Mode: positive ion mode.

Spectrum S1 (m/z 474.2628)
123.045 20 C7H7O2+ (piece *Cc1ccc(O)c(O)c1)
165.055 24 C9H9O3+ (piece *C(=O)CCc1ccc(O)c(O)c1)
166.059 2
222.115 100 C15H14N2+•
223.116 28
224.118 2
236.129 18 C13H18NO3+ (piece *CCCCNC(=O)CCc1ccc(O)c(O)c1)
237.132 2
293.186 7 C16H25N2O3+
310.213 4 C16H28N3O3+
456.250 4
457.235 4 C25H33N2O6+ (loss of NH3)
474.262 57 precursor
Interpretation: Likely Di-dihydrocaffeoyl spermidine, O=C(CCc1ccc(O)c(O)c1)NCCCCNCCCNC(=O)CCc1ccc(O)c(O)c1 (C25H35N3O6, [M+H]+). Retention 4.5 min.
Structure candidates for C25H35N3O6 [M+H]+, most likely first: Di-dihydrocaffeoyl spermidine, O=C(CCc1ccc(O)c(O)c1)NCCCCNCCCNC(=O)CCc1ccc(O)c(O)c1 0.80 | NCCCCN(CCCNC(=O)CCc1ccc(O)c(O)c1)C(=O)CCc1ccc(O)c(O)c1 0.06 | NCCCNCCCCN(C(=O)CCc1ccc(O)c(O)c1)C(=O)CCc1ccc(O)c(O)c1 0.03 | NCCCN(CCCCNC(=O)CCc1ccc(O)c(O)c1)C(=O)CCc1ccc(O)c(O)c1 0.03 | none of these 0.08

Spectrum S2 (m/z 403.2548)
84.080 17 C5H10N+
86.098 100
110.071 38 C5H8N3+
129.103 96
132.088 16
143.117 55 C7H15N2O+
147.042 16 C7H5N3O+•
171.113 35 C8H15N2O2+
173.130 17
185.166 32 C10H21N2O+
187.107 15 C8H15N2O3+
199.181 74 C11H23N2O+
200.181 18
207.067 22
222.110 21 C7H16N3O5+
227.175 17 C12H23N2O2+
230.149 20 C10H20N3O3+
233.152 19 C15H21O2+
Interpretation: Ion C18H35N4O6+, likely [M+H]+ of C18H34N4O6; structure open. This scan alone may not settle the call. Retention 4.7 min.

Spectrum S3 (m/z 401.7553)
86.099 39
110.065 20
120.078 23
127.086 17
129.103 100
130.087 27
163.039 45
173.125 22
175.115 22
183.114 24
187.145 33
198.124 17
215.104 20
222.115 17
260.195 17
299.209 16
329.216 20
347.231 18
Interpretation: No formula scored well. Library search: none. Retention 4.4 min.

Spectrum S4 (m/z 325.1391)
84.080 6 C5H10N+
91.051 6 C2H7N2O2+
99.047 6
104.054 6
118.063 8
120.080 9
129.103 11
145.078 7
147.044 6 C9H7O2+
147.090 10
147.114 6 C6H15N2O2+
173.071 19 C10H9N2O+
175.087 19 C10H11N2O+
191.081 100 C10H11N2O2+
192.084 13
233.090 9
303.147 6
307.127 15 C15H19N2O5+ (loss of H2O)
Interpretation: Tentatively Quinoxalinedione + 2Methyl +, Cc1cc2[nH]c(=O)c(=O)n(CC(O)C(O)C(O)CO)c2cc1C (C15H20N2O6, [M+H]+). Retention 4.5 min.
Structure candidates for C15H20N2O6 [M+H]+, most likely first: Quinoxalinedione + 2Methyl +, Cc1cc2[nH]c(=O)c(=O)n(CC(O)C(O)C(O)CO)c2cc1C 0.66 | Cc1cc2[nH]c(=O)c(=O)[nH]c2c(CC(O)C(O)C(O)CO)c1C 0.04 | none of these 0.30

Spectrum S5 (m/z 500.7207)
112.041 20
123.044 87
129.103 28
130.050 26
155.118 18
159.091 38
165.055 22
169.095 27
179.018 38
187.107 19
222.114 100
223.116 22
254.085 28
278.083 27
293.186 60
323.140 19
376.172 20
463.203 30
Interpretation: Fragments with one fitting formula: 130.050 C5H8NO3+. No formula scored well. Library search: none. Retention 4.7 min.

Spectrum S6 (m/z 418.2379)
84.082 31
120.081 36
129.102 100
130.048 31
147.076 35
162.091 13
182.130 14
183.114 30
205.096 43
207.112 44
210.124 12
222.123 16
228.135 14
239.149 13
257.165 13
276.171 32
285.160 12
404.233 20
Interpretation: No formula scored well. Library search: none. Retention 4.4 min.

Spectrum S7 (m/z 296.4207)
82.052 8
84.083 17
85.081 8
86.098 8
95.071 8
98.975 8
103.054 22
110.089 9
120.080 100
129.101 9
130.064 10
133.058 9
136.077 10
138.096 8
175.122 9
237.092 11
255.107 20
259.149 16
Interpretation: Fragments with one fitting formula: 86.098 C5H12N+. No formula scored well. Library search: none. Retention 4.4 min.

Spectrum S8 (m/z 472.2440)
120.080 16
123.044 22 C7H7O2+
129.103 17
130.049 18
147.076 20 C5H11N2O3+
163.038 91 C9H7O3+
165.055 14 C9H9O3+
177.055 10 C10H9O3+
183.111 14
187.144 15 C9H19N2O2+
220.096 100 C12H14NO3+
222.112 96 C12H16NO3+
223.116 13
236.128 30 C13H18NO3+
293.185 37 C16H25N2O3+
310.212 40 C16H28N3O3+
311.215 12
472.242 35 precursor
Interpretation: Tentatively O=C(C=Cc1ccc(O)c(O)c1)NCCCNCCCCNC(=O)CCc1ccc(O)c(O)c1 (C25H33N3O6, [M+H]+). Retention 4.6 min.
Structure candidates for C25H33N3O6 [M+H]+, most likely first: O=C(C=Cc1ccc(O)c(O)c1)NCCCNCCCCNC(=O)CCc1ccc(O)c(O)c1 0.60 | NCCCNCCCCN(C(=O)C=Cc1ccc(O)c(O)c1)C(=O)CCc1ccc(O)c(O)c1 0.09 | NCCCN(CCCCNC(=O)C=Cc1ccc(O)c(O)c1)C(=O)CCc1ccc(O)c(O)c1 0.04 | none of these 0.27

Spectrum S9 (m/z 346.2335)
84.084 20
86.097 27 C5H12N+
98.094 10
101.070 27
107.049 11 C7H7O+
119.081 18 C4H11N2O2+
120.080 27
123.043 16
124.115 10
126.093 15
136.074 12
142.123 36 C8H16NO+
143.117 18 C7H15N2O+
169.103 9
187.143 100 C9H19N2O2+
213.124 10 C10H17N2O3+
222.110 18 C7H16N3O5+
243.059 11
Interpretation: Ion C16H32N3O5+, likely [M+H]+ of C16H31N3O5; structure open. This scan alone may not settle the call. Retention 4.7 min.
Structure candidates for C16H31N3O5 [M+H]+, most likely first: Thr-Ile-Leu, CCC(C)C(NC(=O)C(N)C(C)O)C(=O)NC(CC(C)C)C(=O)O 0.09 | Thr-Ile-Ile, CCC(C)C(NC(=O)C(NC(=O)C(N)C(C)O)C(C)CC)C(=O)O 0.07 | Thr-Leu-Ile, CCC(C)C(NC(=O)C(CC(C)C)NC(=O)C(N)C(C)O)C(=O)O 0.05 | Thr-Leu-Leu, CC(C)CC(NC(=O)C(CC(C)C)NC(=O)C(N)C(C)O)C(=O)O 0.04 | none of these 0.75

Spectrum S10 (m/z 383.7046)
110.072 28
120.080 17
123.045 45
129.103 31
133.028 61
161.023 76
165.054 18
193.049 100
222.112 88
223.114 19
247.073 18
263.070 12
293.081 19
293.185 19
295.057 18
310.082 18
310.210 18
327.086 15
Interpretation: No formula scored well. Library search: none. Retention 4.4 min.

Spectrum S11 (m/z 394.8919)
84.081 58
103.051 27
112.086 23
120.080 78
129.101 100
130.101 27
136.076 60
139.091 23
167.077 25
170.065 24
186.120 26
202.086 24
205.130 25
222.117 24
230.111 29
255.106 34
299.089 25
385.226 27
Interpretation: Fragments with one fitting formula: 84.081 C5H10N+. Possible markers: 84.081 (lysine or pipecolate immonium). No formula scored well. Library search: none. Retention 4.4 min.

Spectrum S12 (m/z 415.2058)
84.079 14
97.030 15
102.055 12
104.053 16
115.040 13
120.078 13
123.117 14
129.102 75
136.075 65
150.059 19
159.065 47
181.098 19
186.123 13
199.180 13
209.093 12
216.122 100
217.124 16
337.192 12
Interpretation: Fragments with one fitting formula: 123.117 C9H15+, 102.055 C4H8NO2+. No formula scored well. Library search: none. Retention 4.7 min.

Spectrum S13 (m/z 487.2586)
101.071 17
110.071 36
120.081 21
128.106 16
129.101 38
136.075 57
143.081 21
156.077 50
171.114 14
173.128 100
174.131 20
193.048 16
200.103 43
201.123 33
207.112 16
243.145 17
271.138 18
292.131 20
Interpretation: Fragments with one fitting formula: 101.071 C4H9N2O+. No formula scored well. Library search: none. Retention 4.6 min.

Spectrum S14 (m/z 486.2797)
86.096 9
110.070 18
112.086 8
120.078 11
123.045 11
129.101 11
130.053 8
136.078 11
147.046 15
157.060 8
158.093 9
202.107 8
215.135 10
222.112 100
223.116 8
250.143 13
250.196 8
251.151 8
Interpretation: Fragments with one fitting formula: 123.045 C7H7O2+, 86.096 C5H12N+. No formula scored well. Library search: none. Retention 4.7 min.

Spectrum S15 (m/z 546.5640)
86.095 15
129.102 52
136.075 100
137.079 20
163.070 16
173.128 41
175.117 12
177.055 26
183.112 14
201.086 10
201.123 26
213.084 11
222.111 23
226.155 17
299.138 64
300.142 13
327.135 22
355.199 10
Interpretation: Fragments with one fitting formula: 86.095 C5H12N+. Possible markers: 86.095 (leucine or isoleucine immonium). No formula scored well. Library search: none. Retention 4.6 min.

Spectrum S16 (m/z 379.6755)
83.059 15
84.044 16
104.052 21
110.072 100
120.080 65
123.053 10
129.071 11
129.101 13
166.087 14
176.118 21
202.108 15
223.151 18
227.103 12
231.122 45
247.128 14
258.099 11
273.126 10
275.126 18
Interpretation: Fragments with one fitting formula: 84.044 C4H6NO+. Possible markers: 84.044 (glutamate or glutamine fragment). No formula scored well. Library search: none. Retention 4.7 min.

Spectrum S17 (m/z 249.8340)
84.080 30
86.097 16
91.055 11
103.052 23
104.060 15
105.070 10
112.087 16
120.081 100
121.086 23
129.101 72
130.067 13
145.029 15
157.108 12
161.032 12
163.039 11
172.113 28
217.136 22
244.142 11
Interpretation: No formula scored well. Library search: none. Retention 4.7 min.

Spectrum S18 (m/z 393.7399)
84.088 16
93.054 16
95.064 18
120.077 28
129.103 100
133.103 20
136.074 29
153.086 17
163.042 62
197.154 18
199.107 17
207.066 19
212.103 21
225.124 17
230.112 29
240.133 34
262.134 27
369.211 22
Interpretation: Fragments with one fitting formula: 93.054 C3H9O3+. No formula scored well. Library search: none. Retention 4.4 min.

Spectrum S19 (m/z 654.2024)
119.048 3
124.039 13 C6H6NO2+
147.043 5 C9H7O2+
163.038 2
175.039 31 C10H7O3+
176.042 4
207.065 100 C11H11O4+
208.068 13
209.069 2
351.109 9 C17H19O8+
369.117 2
Interpretation: Ion formula probably C29H36NO16+. Retention 4.4 min.

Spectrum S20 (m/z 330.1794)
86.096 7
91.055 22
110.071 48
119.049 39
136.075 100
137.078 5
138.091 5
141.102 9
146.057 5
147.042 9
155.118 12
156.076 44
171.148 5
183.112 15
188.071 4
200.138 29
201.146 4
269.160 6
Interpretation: Fragments with one fitting formula: 91.055 C7H7+, 86.096 C5H12N+. Possible markers: 91.055 (benzyl or tropylium). No formula scored well. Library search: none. Retention 4.6 min.

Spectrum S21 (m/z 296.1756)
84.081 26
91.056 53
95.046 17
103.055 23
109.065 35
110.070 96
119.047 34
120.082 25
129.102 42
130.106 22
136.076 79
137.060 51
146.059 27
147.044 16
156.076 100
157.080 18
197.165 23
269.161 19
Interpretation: Fragments with one fitting formula: 103.055 C8H7+, 84.081 C5H10N+. Possible markers: 84.081 (lysine or pipecolate immonium). No formula scored well. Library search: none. Retention 4.6 min.

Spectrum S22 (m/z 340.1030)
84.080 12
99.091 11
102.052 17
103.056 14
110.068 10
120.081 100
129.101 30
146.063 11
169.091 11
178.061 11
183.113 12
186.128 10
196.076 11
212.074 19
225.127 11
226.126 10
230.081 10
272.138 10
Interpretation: Composition C15H18NO8+; not identified further. This scan alone may not settle the call. Retention 4.8 min.

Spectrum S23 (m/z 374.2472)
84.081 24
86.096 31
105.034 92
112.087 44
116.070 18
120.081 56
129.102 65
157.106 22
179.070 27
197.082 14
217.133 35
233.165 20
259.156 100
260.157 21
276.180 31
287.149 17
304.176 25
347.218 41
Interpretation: Fragments with one fitting formula: 116.070 C5H10NO2+, 86.096 C5H12N+, 84.081 C5H10N+. Possible markers: 86.096 (leucine or isoleucine immonium), 84.081 (lysine or pipecolate immonium). No formula scored well. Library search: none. Retention 4.7 min.

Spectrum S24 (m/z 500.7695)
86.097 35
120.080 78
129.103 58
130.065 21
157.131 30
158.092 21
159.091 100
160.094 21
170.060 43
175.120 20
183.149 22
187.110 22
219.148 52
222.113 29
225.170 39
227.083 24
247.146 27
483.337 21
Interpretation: Fragments with one fitting formula: 130.065 C9H8N+, 86.097 C5H12N+. Possible markers: 130.065 (indole methylene), 86.097 (leucine or isoleucine immonium). No formula scored well. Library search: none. Retention 4.8 min.

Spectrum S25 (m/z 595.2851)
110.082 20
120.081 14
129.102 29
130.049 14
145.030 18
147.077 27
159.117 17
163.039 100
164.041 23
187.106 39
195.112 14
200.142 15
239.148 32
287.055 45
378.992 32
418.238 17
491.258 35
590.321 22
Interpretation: Fragments with one fitting formula: 159.117 C12H15+. No formula scored well. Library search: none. Retention 4.4 min.

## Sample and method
Species: Solanum tuberosum
Acquired on: maXis Impact
Material: potato tuber
Method: C18 reversed-phase, positive polarity, maXis Impact
Flesh color: White
Strain: Russet Burbank
Treatment: Microwaved
Project: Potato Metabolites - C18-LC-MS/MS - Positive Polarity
